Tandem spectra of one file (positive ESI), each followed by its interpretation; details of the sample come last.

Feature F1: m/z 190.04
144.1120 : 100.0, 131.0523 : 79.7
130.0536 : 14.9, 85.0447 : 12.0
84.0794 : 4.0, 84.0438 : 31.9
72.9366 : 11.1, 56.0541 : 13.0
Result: Likely inorganic or metal-containing ion. This scan alone may not settle the call. Observed at 76 s.

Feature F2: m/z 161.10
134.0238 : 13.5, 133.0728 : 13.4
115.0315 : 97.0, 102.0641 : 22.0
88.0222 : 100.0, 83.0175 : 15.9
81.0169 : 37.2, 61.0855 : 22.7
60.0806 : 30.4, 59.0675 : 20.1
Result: Likely inorganic or metal-containing ion. This scan alone may not settle the call. Observed at 76 s.

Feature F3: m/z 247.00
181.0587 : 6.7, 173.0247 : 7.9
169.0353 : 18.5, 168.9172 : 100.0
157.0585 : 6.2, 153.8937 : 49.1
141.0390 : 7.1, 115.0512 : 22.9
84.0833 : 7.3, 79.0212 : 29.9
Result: Likely inorganic or metal-containing ion. This scan alone may not settle the call. Observed at 75 s.

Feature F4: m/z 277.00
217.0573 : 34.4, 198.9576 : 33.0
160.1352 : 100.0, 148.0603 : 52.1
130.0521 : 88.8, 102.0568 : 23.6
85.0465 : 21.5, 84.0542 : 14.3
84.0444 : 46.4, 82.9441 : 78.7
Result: Likely inorganic or metal-containing ion. This scan alone may not settle the call. Observed at 74 s.

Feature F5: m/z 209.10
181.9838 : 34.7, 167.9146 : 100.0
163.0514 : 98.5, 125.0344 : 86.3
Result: Likely inorganic or metal-containing ion. This scan alone may not settle the call. Observed at 77 s.

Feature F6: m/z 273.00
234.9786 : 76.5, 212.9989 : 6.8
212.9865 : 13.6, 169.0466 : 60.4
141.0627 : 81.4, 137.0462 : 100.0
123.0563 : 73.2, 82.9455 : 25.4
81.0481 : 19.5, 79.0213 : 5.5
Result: Likely inorganic or metal-containing ion. This scan alone may not settle the call. Observed at 75 s.

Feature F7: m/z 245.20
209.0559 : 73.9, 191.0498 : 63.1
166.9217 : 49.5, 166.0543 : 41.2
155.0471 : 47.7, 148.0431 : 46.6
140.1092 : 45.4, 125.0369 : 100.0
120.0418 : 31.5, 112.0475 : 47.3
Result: Likely inorganic or metal-containing ion. This scan alone may not settle the call. Observed at 75 s.

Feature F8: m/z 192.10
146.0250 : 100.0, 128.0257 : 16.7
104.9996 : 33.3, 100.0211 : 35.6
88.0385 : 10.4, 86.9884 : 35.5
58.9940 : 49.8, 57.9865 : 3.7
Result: Likely inorganic or metal-containing ion. This scan alone may not settle the call. Observed at 76 s.

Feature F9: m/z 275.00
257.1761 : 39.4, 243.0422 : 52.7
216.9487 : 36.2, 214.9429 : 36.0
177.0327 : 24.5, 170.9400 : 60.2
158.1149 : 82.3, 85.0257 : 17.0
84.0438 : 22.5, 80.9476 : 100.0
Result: Likely inorganic or metal-containing ion. This scan alone may not settle the call. Observed at 75 s.

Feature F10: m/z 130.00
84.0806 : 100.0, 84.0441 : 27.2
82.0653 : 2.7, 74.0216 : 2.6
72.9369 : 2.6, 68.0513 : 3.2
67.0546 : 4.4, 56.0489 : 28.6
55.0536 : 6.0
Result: Likely inorganic or metal-containing ion. This scan alone may not settle the call. Observed at 77 s.

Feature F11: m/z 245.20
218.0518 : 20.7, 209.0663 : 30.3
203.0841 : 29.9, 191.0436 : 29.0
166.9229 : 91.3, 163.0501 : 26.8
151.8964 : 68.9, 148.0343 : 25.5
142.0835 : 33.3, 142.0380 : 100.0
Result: Likely inorganic or metal-containing ion. This scan alone may not settle the call. Observed at 77 s.

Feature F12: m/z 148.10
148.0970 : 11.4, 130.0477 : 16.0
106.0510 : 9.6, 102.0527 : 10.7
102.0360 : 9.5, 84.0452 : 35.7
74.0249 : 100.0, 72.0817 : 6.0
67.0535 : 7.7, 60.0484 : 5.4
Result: Likely inorganic or metal-containing ion. This scan alone may not settle the call. Observed at 76 s.

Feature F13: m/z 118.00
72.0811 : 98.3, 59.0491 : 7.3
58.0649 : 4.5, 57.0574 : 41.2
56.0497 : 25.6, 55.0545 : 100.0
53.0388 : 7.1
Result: Likely inorganic or metal-containing ion. This scan alone may not settle the call. Observed at 77 s.

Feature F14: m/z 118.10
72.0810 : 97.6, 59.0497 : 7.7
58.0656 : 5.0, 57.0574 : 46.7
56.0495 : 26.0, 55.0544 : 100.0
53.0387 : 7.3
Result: Formula: undetermined. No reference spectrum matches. Observed at 76 s.

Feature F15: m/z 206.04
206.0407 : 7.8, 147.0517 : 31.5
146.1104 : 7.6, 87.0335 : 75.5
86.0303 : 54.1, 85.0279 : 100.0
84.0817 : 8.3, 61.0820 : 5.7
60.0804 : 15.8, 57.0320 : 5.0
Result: Likely inorganic or metal-containing ion. This scan alone may not settle the call. Observed at 76 s.

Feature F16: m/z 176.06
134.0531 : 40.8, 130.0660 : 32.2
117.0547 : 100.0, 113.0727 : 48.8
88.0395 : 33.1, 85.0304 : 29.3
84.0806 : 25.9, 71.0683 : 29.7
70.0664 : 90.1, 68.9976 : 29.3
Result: Likely inorganic or metal-containing ion. This scan alone may not settle the call. Observed at 78 s.

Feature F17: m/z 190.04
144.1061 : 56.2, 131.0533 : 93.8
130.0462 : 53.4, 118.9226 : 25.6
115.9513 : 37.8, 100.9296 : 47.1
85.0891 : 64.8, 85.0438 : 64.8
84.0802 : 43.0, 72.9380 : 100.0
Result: Likely inorganic or metal-containing ion. This scan alone may not settle the call. Observed at 78 s.

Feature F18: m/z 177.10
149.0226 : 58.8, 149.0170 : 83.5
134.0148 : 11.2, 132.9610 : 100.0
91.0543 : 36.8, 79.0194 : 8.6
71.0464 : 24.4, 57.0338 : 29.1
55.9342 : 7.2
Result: Likely inorganic or metal-containing ion. This scan alone may not settle the call. Observed at 77 s.

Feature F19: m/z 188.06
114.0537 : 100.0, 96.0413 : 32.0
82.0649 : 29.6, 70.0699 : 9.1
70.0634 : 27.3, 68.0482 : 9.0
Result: Likely inorganic or metal-containing ion. This scan alone may not settle the call. The spectrum may be mixed. Observed at 78 s.

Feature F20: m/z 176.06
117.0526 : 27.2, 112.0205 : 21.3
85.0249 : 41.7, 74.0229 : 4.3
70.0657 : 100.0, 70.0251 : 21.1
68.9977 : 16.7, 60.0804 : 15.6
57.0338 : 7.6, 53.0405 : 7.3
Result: Likely inorganic or metal-containing ion. This scan alone may not settle the call. Observed at 75 s.

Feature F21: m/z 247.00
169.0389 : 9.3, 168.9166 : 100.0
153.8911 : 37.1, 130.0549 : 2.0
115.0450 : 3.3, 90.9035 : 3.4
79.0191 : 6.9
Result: Likely inorganic or metal-containing ion. Observed at 77 s.

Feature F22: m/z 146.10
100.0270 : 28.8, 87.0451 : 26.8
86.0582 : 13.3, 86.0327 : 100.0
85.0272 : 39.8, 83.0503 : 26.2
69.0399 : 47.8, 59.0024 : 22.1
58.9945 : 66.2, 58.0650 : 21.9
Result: Likely inorganic or metal-containing ion. This scan alone may not settle the call. Observed at 76 s.

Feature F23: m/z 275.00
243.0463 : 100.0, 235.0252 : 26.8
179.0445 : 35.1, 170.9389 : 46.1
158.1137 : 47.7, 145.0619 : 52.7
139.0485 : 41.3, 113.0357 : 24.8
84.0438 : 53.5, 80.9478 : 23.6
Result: Likely inorganic or metal-containing ion. This scan alone may not settle the call. Observed at 78 s.

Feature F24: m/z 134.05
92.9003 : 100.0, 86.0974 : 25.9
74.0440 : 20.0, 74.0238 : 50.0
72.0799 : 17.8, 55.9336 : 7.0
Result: Likely inorganic or metal-containing ion. This scan alone may not settle the call. Observed at 78 s.

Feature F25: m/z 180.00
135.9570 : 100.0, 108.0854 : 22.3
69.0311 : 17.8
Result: Likely inorganic or metal-containing ion. This scan alone may not settle the call. Observed at 77 s.

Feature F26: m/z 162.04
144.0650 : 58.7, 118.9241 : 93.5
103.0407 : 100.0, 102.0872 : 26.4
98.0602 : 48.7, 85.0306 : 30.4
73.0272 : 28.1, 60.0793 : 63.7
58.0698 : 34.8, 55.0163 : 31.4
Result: Formula: undetermined. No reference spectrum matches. Observed at 78 s.

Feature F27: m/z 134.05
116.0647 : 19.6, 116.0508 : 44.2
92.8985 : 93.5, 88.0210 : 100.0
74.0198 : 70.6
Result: Likely inorganic or metal-containing ion. This scan alone may not settle the call. Observed at 76 s.

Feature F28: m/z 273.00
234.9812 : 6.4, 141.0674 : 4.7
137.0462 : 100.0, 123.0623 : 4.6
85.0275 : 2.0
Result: Likely inorganic or metal-containing ion. This scan alone may not settle the call. Observed at 78 s.

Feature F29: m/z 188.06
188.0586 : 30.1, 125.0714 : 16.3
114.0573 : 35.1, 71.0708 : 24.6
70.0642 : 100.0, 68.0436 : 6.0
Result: Likely inorganic or metal-containing ion. This scan alone may not settle the call. Observed at 76 s.

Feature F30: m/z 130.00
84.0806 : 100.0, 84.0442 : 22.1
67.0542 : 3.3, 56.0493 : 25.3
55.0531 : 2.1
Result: Likely inorganic or metal-containing ion. This scan alone may not settle the call. Observed at 74 s.

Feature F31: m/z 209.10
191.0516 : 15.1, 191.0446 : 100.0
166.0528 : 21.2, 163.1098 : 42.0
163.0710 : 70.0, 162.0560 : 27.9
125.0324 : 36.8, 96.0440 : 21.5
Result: Likely inorganic or metal-containing ion. This scan alone may not settle the call. Observed at 75 s.

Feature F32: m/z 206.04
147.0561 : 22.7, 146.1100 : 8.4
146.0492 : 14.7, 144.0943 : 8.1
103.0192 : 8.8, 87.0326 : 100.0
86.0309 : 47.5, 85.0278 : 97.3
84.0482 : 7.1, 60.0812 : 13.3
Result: Likely inorganic or metal-containing ion. This scan alone may not settle the call. Observed at 78 s.

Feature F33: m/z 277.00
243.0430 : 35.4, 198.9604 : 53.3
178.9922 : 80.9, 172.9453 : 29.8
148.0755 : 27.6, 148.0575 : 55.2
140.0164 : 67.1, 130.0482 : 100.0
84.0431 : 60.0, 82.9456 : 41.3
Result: Likely inorganic or metal-containing ion. This scan alone may not settle the call. Observed at 77 s.

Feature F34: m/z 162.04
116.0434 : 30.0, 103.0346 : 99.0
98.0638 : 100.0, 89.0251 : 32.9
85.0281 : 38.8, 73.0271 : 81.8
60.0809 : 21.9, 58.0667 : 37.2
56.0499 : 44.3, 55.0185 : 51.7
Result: By mass alone: 85.0281 C4H5O2+, 56.0499 C3H6N+. Commonly read as 85.0281 (the acylcarnitine marker), though other structures fit. Formula: undetermined. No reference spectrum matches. Observed at 75 s.

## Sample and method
Sample origin: Mus musculus
Instrument: ABI Sciex 5600 TripleTOF
Preparation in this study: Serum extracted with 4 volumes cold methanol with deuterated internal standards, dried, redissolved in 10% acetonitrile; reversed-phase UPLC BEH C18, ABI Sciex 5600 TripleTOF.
Sample: treatment: none (chow diet); material: serum; genotype: wild type; chromatography: Reversed phase; ACQUITY UPLC BEH C18 (100 x 2.1mm,1.7um)
Title: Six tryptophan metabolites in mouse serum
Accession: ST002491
